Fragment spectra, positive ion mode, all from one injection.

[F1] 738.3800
1) (70.0655, 20) = C4H8N+
2) (72.0811, 5) = C4H10N+
3) (84.0446, 2)
4) (86.0966, 17) = C5H12N+
5) (110.0715, 3)
6) (120.0809, 100) = C8H10N+
7) (121.0844, 3)
8) (136.0761, 4) = C8H10NO+
9) (167.0819, 4) = C8H11N2O2+
10) (185.0921, 2)
11) (188.0707, 10) = C11H10NO2+
12) (205.0971, 10) = C11H13N2O2+
13) (235.1088, 5) = C12H15N2O3+
14) (261.1246, 5) = C14H17N2O3+
15) (263.1024, 16) = C13H15N2O4+
16) (320.1251, 7)
17) (345.1565, 2)
18) (463.2544, 4)
Assignment: Ion C37H52N7O9+, likely [M+H]+ of C37H51N7O9; structure open. (p = 0.90). tR 213 s.

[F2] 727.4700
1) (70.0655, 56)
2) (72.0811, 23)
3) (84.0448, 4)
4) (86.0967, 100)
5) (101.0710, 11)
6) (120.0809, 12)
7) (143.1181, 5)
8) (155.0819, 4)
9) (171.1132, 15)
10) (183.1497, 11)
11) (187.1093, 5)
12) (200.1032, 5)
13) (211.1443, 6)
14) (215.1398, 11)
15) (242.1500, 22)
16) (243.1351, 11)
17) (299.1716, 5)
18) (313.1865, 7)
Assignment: By mass alone: 171.1132 C8H15N2O2+, 120.0809 C8H10N+, 101.0710 C4H9N2O+, 86.0967 C5H12N+, 72.0811 C4H10N+, 70.0655 C4H8N+. Often a marker: 86.0967 (leucine or isoleucine immonium), 70.0655 (proline immonium); isomers are possible. Formula: undetermined. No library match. tR 223 s.

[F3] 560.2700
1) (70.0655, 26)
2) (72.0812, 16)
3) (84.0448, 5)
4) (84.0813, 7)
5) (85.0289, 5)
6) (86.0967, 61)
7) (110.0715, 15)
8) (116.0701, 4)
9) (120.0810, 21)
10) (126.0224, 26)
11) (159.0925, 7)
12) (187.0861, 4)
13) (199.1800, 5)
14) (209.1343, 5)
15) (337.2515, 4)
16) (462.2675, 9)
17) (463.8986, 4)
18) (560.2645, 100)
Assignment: By mass alone: 120.0810 C8H10N+, 110.0715 C5H8N3+, 86.0967 C5H12N+, 85.0289 C4H5O2+, 84.0813 C5H10N+, 84.0448 C4H6NO+, 72.0812 C4H10N+, 70.0655 C4H8N+. Often a marker: 120.0810 (phenylalanine immonium), 110.0715 (histidine immonium), 86.0967 (leucine or isoleucine immonium); isomers are possible. Formula: undetermined. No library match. tR 235 s.

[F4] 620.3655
1) (70.0655, 19) = C4H8N+
2) (72.0813, 5) = C4H10N+
3) (84.0811, 5) = C5H10N+
4) (86.0966, 100) = C5H12N+
5) (110.0719, 6) = C5H8N3+
6) (120.0810, 36) = C8H10N+
7) (129.1026, 4)
8) (199.1819, 10)
9) (201.1246, 3)
10) (227.1760, 5) = C12H23N2O2+
11) (229.1198, 5)
12) (229.1554, 3)
13) (233.1644, 3)
14) (235.1084, 6) = C12H15N2O3+
15) (250.1080, 5) = C13H16NO4+
16) (261.1608, 3)
17) (342.2039, 11)
18) (452.2330, 4)
Assignment: Ion C31H50N5O8+, likely [M+H]+ of C31H49N5O8; structure open. (p = 0.78). tR 236 s.

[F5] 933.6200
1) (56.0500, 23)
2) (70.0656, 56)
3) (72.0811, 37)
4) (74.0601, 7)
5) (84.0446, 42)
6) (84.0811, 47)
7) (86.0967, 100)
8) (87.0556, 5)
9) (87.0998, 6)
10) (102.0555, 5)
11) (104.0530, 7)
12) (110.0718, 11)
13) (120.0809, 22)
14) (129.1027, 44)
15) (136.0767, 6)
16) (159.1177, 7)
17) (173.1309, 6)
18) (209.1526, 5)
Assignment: By mass alone: 120.0809 C8H10N+, 102.0555 C4H8NO2+, 87.0556 C3H7N2O+, 86.0967 C5H12N+, 84.0811 C5H10N+, 84.0446 C4H6NO+, 74.0601 C3H8NO+, 72.0811 C4H10N+, 70.0656 C4H8N+, 56.0500 C3H6N+. Often a marker: 120.0809 (phenylalanine immonium), 86.0967 (leucine or isoleucine immonium), 84.0811 (lysine or pipecolate immonium); isomers are possible. Formula: undetermined. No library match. tR 252 s.

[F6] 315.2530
1) (60.0813, 5)
2) (69.0702, 8) = C5H9+
3) (81.0704, 18) = C6H9+
4) (85.0287, 100) = C4H5O2+
5) (95.0858, 18) = C7H11+
6) (107.0854, 5) = C8H11+
7) (109.1015, 7) = C8H13+
8) (123.1166, 5) = C9H15+
9) (126.0221, 6)
10) (135.1168, 8) = C10H15+
11) (145.1010, 6) = C11H13+
12) (147.1173, 9) = C11H15+
13) (149.1325, 7) = C11H17+
14) (162.0558, 7)
15) (189.1281, 7)
16) (191.1439, 19)
17) (255.1138, 6)
18) (255.1611, 8)
Assignment: Ion formula probably C18H35O4+. Another ion of the same compound would help confirm this. (p = 0.81). tR 257 s.

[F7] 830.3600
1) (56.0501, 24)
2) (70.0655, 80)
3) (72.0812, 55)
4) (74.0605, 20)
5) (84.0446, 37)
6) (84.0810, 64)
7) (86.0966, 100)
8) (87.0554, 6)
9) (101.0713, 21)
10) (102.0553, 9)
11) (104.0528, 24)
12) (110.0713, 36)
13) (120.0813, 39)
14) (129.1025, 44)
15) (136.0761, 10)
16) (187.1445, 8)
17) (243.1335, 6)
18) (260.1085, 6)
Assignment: By mass alone: 136.0761 C8H10NO+, 120.0813 C8H10N+, 110.0713 C5H8N3+, 102.0553 C4H8NO2+, 101.0713 C4H9N2O+, 87.0554 C3H7N2O+, 86.0966 C5H12N+, 84.0810 C5H10N+, 84.0446 C4H6NO+, 74.0605 C3H8NO+, 72.0812 C4H10N+, 70.0655 C4H8N+, 56.0501 C3H6N+. Often a marker: 120.0813 (phenylalanine immonium), 110.0713 (histidine immonium), 86.0966 (leucine or isoleucine immonium); isomers are possible. Formula: undetermined. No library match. tR 268 s.

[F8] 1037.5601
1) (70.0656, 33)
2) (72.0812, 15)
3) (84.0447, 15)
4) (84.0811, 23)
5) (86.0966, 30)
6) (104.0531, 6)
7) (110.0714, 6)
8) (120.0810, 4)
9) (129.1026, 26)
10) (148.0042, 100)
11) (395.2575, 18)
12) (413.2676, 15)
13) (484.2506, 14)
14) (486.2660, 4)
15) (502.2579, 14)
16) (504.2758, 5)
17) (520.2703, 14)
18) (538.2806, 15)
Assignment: By mass alone: 110.0714 C5H8N3+, 86.0966 C5H12N+, 84.0811 C5H10N+, 84.0447 C4H6NO+, 72.0812 C4H10N+, 70.0656 C4H8N+. Often a marker: 86.0966 (leucine or isoleucine immonium), 84.0811 (lysine or pipecolate immonium), 70.0656 (proline immonium); isomers are possible. Formula: undetermined. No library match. tR 269 s.

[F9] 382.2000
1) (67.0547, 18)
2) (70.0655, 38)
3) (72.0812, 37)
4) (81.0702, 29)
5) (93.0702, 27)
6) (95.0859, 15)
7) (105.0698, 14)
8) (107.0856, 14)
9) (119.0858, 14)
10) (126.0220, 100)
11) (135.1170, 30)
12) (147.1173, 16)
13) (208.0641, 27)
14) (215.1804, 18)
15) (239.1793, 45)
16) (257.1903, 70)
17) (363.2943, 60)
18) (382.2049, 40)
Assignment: By mass alone: 147.1173 C11H15+, 135.1170 C10H15+, 119.0858 C9H11+, 107.0856 C8H11+, 105.0698 C8H9+, 95.0859 C7H11+, 93.0702 C7H9+, 81.0702 C6H9+, 72.0812 C4H10N+, 70.0655 C4H8N+, 67.0547 C5H7+. Often a marker: 70.0655 (proline immonium); isomers are possible. Formula: undetermined. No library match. tR 271 s.

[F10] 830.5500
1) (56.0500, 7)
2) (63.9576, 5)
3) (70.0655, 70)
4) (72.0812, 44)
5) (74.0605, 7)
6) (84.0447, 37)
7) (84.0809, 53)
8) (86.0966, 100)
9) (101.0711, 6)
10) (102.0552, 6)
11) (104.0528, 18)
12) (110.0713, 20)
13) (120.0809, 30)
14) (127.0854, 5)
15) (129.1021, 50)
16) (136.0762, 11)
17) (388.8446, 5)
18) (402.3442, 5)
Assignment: By mass alone: 136.0762 C8H10NO+, 120.0809 C8H10N+, 110.0713 C5H8N3+, 102.0552 C4H8NO2+, 101.0711 C4H9N2O+, 86.0966 C5H12N+, 84.0809 C5H10N+, 84.0447 C4H6NO+, 74.0605 C3H8NO+, 72.0812 C4H10N+, 70.0655 C4H8N+, 56.0500 C3H6N+. Often a marker: 120.0809 (phenylalanine immonium), 110.0713 (histidine immonium), 86.0966 (leucine or isoleucine immonium); isomers are possible. Formula: undetermined. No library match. tR 271 s.

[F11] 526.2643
1) (112.0948, 3)
2) (135.1169, 4)
3) (148.0037, 4)
4) (150.0004, 13)
5) (151.0756, 100) = C9H11O2+
6) (152.0795, 4)
7) (175.0758, 5) = C11H11O2+
8) (177.0909, 4) = C11H13O2+
9) (191.1068, 44) = C12H15O2+
10) (195.1386, 7) = C12H19O2+
11) (205.1221, 7) = C13H17O2+
12) (217.0874, 4)
13) (227.0034, 3)
14) (247.0970, 5) = C14H15O4+
15) (315.1956, 6) = C20H27O3+
16) (333.2046, 4)
Assignment: Ion C26H40NO10+, likely [M+NH4]+ of C26H36O10; structure open. (p = 0.89). tR 275 s.

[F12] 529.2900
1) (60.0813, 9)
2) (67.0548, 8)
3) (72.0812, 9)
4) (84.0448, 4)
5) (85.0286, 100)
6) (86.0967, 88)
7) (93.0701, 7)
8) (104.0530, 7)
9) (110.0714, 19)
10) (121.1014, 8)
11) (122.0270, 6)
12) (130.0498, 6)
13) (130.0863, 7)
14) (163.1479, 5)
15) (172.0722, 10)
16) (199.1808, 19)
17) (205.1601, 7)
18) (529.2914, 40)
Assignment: By mass alone: 172.0722 C6H10N3O3+, 130.0863 C6H12NO2+, 130.0498 C5H8NO3+, 121.1014 C9H13+, 110.0714 C5H8N3+, 93.0701 C7H9+, 86.0967 C5H12N+, 85.0286 C4H5O2+, 72.0812 C4H10N+, 67.0548 C5H7+, 60.0813 C3H10N+. Often a marker: 110.0714 (histidine immonium), 86.0967 (leucine or isoleucine immonium), 85.0286 (the acylcarnitine marker); isomers are possible. Formula: undetermined. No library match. tR 277 s.

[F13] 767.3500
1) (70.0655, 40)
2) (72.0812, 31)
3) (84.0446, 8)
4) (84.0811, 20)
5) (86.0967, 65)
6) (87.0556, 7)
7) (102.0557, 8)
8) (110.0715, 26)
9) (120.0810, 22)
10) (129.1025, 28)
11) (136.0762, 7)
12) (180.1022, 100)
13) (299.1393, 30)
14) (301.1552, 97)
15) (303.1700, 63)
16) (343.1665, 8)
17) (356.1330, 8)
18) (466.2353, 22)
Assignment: By mass alone: 136.0762 C8H10NO+, 120.0810 C8H10N+, 110.0715 C5H8N3+, 102.0557 C4H8NO2+, 87.0556 C3H7N2O+, 86.0967 C5H12N+, 84.0811 C5H10N+, 84.0446 C4H6NO+, 72.0812 C4H10N+, 70.0655 C4H8N+. Often a marker: 120.0810 (phenylalanine immonium), 110.0715 (histidine immonium), 86.0967 (leucine or isoleucine immonium); isomers are possible. Formula: undetermined. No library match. tR 279 s.

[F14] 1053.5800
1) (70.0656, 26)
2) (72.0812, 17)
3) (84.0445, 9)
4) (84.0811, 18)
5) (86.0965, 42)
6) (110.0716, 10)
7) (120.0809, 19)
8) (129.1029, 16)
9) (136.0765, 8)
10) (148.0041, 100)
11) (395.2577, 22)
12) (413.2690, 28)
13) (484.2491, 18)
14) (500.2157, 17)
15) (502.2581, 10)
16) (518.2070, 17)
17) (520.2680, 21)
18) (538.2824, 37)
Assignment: By mass alone: 136.0765 C8H10NO+, 120.0809 C8H10N+, 110.0716 C5H8N3+, 86.0965 C5H12N+, 84.0811 C5H10N+, 84.0445 C4H6NO+, 72.0812 C4H10N+, 70.0656 C4H8N+. Often a marker: 120.0809 (phenylalanine immonium), 86.0965 (leucine or isoleucine immonium), 84.0811 (lysine or pipecolate immonium); isomers are possible. Formula: undetermined. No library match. tR 288 s.

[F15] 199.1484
1) (55.0549, 1)
2) (72.0448, 1)
3) (74.0968, 40)
4) (81.0701, 2) = C6H9+
5) (83.0859, 2) = C6H11+
6) (91.0543, 1)
7) (100.0758, 12)
8) (105.0700, 2) = C8H9+ (C7H10 lost)
9) (119.0857, 4) = C9H11+ (C6H8 lost)
10) (131.0857, 2) = C10H11+ (C5H8 lost)
11) (142.0776, 1)
12) (143.0858, 11) = C11H11+ (C4H8 lost)
13) (157.1015, 26) = C12H13+ (C3H6 lost)
14) (158.1062, 1)
15) (170.1084, 2)
16) (171.1172, 11) = C13H15+ (C2H4 lost)
17) (184.1239, 2)
18) (199.1485, 100) = precursor
Assignment: Composition C15H19+; not identified further. (p = 1.00). tR 292 s.

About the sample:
Sample origin: Mus musculus
Acquired on: Q Exactive
Preparation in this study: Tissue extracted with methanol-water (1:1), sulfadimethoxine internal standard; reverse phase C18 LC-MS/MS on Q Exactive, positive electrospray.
Sample metadata: material: jejunum; extract: methanol-water (1:1); method: reverse phase C18, positive ESI, Q Exactive
Study: ABX 3D Mouse Plates 1-16
Keywords: 3DMouse
